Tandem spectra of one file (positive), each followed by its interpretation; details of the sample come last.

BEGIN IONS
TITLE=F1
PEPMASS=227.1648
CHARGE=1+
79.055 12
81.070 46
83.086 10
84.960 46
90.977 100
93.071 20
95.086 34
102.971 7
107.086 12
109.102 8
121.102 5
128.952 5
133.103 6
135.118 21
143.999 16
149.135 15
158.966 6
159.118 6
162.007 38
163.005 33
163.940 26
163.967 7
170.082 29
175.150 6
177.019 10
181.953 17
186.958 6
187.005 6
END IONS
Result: C13H23O3+; most likely C13H22O3 as [M+H]+. No structure assigned. Much of the strong signal is not assigned to this ion. Observed at 256 s.

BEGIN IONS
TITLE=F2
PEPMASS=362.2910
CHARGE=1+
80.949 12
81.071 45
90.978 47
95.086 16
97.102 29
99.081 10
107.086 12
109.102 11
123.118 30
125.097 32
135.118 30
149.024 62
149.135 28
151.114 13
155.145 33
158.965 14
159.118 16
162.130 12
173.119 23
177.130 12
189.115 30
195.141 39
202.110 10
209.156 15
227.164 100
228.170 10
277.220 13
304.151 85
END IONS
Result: Best ion formula, uncertain: C19H40NO5+. Much of the strong signal is not assigned to this ion. Observed at 257 s.

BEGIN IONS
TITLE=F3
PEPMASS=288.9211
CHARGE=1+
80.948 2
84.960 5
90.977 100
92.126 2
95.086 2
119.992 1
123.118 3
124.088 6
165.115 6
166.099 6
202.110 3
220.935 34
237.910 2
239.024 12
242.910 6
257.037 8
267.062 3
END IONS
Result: Reads as inorganic or metal-containing ion. Estimated probability 0.80. Observed at 258 s.

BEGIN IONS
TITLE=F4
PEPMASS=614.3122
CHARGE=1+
79.055 4
81.071 9 C6H9+
93.071 3
95.086 4
107.087 3
119.087 3
133.102 3
147.117 3
168.086 10 C5H14NO5+
216.058 3
231.047 12
256.140 12 C9H22NO7+
264.145 2
270.107 9
271.113 3
275.203 7
296.167 26
297.175 4
358.163 4
364.236 5
382.248 10 C23H32N3O2+
398.187 18 C16H32NO8S+
399.199 12 C20H31O8+
467.257 100
468.261 34
469.266 12
539.288 10
572.012 3
END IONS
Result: C29H48N3O9S+; most likely C29H47N3O9S as [M+H]+. No structure assigned. Class: Carboxylic acids and derivatives. This ion alone may not settle the call. Estimated probability 0.75. Observed at 258 s.

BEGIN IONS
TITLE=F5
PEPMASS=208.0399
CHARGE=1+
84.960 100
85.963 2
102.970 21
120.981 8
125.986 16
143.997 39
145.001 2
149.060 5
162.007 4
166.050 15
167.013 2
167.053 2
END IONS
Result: Likely calcium adduct ion: CaC7H10N3O2+. Estimated probability 0.80. Observed at 258 s.

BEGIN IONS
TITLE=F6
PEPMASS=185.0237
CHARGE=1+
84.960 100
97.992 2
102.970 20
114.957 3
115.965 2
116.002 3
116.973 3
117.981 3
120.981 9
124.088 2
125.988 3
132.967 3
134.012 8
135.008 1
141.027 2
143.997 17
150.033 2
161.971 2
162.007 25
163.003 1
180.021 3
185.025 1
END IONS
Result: Likely calcium adduct ion: CaC5H9N2O3+. Estimated probability 0.93. Observed at 259 s.

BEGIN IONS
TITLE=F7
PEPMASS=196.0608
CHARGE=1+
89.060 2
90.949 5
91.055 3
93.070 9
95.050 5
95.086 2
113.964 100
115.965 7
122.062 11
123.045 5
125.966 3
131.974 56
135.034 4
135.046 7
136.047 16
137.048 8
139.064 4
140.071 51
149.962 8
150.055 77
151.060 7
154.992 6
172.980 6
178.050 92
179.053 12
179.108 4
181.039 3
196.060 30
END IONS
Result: Losses from the precursor: H2O to 178.050, CH2O2 to 150.055, C2H2O3 to 122.062. Fragments with one fitting formula: 93.070 C7H9+. Formula: undetermined. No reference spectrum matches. Observed at 259 s.

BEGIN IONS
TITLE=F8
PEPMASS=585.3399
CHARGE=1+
81.067 2
81.071 16 C6H9+
84.082 5 C5H10N+
89.061 3
92.961 3
95.086 3
99.045 5 C5H7O2+
102.092 9 C5H12NO+
115.040 5 C5H7O3+
123.117 35 C9H15+
124.121 3
140.070 3
145.051 4
159.065 33 C7H11O4+
202.108 20 C9H16NO4+
216.123 100 C10H18NO4+
217.128 9
242.141 4
324.222 11
371.218 28 C18H31N2O6+
372.226 4
585.335 37 precursor
END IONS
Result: Best ion formula, uncertain: C29H49N2O10+. Estimated probability 0.58. Observed at 260 s.

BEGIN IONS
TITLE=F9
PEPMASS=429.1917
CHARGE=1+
78.869 2
79.055 3
81.034 13 C5H5O+
83.050 3
90.978 11
91.055 3
105.071 4 C8H9+
107.086 3
111.045 2
119.086 100 C9H11+
120.090 15
133.065 94 C9H9O+
134.070 14
135.081 8 C9H11O+
147.067 6
149.061 3
158.965 4
165.213 3
226.956 5
351.436 3
END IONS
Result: Best ion formula, uncertain: C24H29O7+. Estimated probability 0.88. Observed at 262 s.

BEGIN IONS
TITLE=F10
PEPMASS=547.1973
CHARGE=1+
91.054 4 C7H7+
107.049 5 C7H7O+
119.049 12 C8H7O+
147.044 100 C9H7O2+
148.047 11
167.071 7 C9H11O3+
201.094 3
229.089 4
231.102 7 C14H15O3+
248.086 2
262.101 2
263.111 3
276.082 2
291.102 5 C19H15O3+
292.112 2
307.100 2
308.108 3
319.102 4
323.127 4
336.102 2
337.108 3
351.122 7 C21H19O5+
352.133 3
353.108 2
368.126 6
383.101 2
383.149 35 C22H23O6+
384.153 10
END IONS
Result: C31H31O9+; most likely C31H30O9 as [M+H]+. No structure assigned. Estimated probability 0.75. Observed at 262 s.

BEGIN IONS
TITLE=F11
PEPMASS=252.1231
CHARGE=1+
80.949 10
81.071 2
82.946 3
83.086 2
84.961 2
95.086 6 C7H11+
96.961 1
97.103 2
104.107 15 C5H14NO+
109.102 4
119.086 2
121.102 2
123.081 2
133.103 2
159.119 2
175.150 2
177.129 3
178.051 2
193.161 2
196.061 98 C9H10NO4+ (loss of C4H8)
197.064 14
217.163 3
224.072 4
224.092 89 C11H14NO4+ (loss of C2H4)
225.096 14
252.123 100 precursor
END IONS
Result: Likely CCOC(=O)c1cc(C(=O)OCC)c(C)nc1C (C13H17NO4, [M+H]+). Estimated probability 0.74. Observed at 263 s.
Candidates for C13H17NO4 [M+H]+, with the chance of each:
  0.74 CCOC(=O)c1cc(C(=O)OCC)c(C)nc1C
  0.26 other

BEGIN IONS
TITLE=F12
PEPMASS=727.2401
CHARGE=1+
81.071 5 C6H9+
95.086 5 C7H11+
119.050 5 C8H7O+
147.044 100 C9H7O2+
148.050 6
167.072 15
218.828 4
220.144 4
233.083 4
245.081 72 C14H13O4+
246.087 8
367.126 15 C14H23O11+
399.150 15
599.511 7
606.940 4
620.304 5
END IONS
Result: C40H39O13+; most likely C40H38O13 as [M+H]+. No structure assigned. Estimated probability 0.71. Observed at 263 s.
Candidates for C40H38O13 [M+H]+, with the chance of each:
  0.10 COc1cc(C2OC(c3cc(OC)c(O)c(OC)c3)C(COC(=O)C=Cc3ccc(O)cc3)C2COC(=O)C=Cc2ccc(O)cc2)cc(C=O)c1O
  0.90 other

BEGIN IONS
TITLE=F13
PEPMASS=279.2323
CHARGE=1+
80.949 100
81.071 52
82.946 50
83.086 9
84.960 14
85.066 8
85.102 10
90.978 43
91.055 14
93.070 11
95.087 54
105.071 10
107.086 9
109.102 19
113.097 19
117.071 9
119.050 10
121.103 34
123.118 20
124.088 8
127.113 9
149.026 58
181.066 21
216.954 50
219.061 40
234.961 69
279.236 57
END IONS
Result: Best ion formula, uncertain: C18H31O2+. A better scan would help confirm this. Much of the strong signal is not assigned to this ion. Observed at 264 s.

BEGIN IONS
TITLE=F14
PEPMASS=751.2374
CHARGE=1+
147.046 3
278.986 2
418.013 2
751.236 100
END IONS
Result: Ion formula C40H40NaO13+; adduct and structure open. This ion alone may not settle the call. Observed at 264 s.

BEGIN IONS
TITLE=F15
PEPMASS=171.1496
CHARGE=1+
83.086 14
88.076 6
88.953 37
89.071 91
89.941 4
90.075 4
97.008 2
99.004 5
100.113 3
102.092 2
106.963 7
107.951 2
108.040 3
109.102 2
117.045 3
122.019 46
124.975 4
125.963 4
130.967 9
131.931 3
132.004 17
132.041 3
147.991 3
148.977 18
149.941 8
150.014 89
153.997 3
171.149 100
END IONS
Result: Best ion formula, uncertain: C9H19N2O+. This spectrum alone may not be enough to confirm it. Much of the strong signal is not assigned to this ion. Observed at 265 s.

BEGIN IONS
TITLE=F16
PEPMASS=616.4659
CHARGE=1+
89.060 3
99.082 3
115.077 11
117.091 100 C6H13O2+
118.096 4
170.102 4
175.133 46 C9H19O3+
176.139 4
197.113 3
230.250 8
233.179 16 C15H23NO+•
253.094 3
447.354 13
448.357 3
462.978 3
469.281 14
END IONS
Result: [M+NH4]+ of C30H62O11; probably PPG (10), CC(O)COC(C)COC(C)COC(C)COC(C)COC(C)COC(C)COC(C)COC(C)COC(C)CO or a near isomer. Class: Organooxygen compounds. Estimated probability 0.85. Observed at 265 s.
Candidates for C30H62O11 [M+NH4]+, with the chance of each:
  0.45 PPG (10), CC(O)COC(C)COC(C)COC(C)COC(C)COC(C)COC(C)COC(C)COC(C)COC(C)CO
  0.05 CC(O)COC(C)COC(C)COC(C)COC(C)COCC(C)OCC(C)OCC(C)OCC(C)OCC(C)O
  0.50 other

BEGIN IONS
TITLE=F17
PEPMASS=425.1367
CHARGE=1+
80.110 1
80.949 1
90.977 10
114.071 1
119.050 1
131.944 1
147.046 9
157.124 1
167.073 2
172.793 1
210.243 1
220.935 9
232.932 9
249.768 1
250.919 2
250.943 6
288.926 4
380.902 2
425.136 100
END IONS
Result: Ion formula C22H26KO6+; adduct and structure open. This ion alone may not settle the call. Observed at 266 s.

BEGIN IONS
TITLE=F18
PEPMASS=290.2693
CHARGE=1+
84.081 2 C5H10N+
84.961 3
86.061 2 C4H8NO+
88.077 7
90.978 6
122.083 8
123.118 4 C9H15+
123.841 2
124.088 3
141.128 1
143.097 2
167.101 2
187.232 2
242.248 40 C15H32NO+ (loss of CH4O2)
243.255 6
257.259 2
266.049 2
290.269 100 precursor
END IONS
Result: Best ion formula, uncertain: C16H36NO3+. A better scan would help confirm this. Estimated probability 0.84. Observed at 267 s.

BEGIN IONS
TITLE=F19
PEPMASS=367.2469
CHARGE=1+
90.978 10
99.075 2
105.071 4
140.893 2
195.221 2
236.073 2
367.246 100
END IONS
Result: Best ion formula, uncertain: C21H35O5+. A better scan would help confirm this. Observed at 267 s.

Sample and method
Source: Zea mays
MS platform: Q-Exactive
Preparation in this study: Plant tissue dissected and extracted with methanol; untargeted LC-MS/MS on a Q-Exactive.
Run details: treatment: untreated control; extract: methanol; material: corn plant tissue
Project: Corn-Bacillus Interaction V
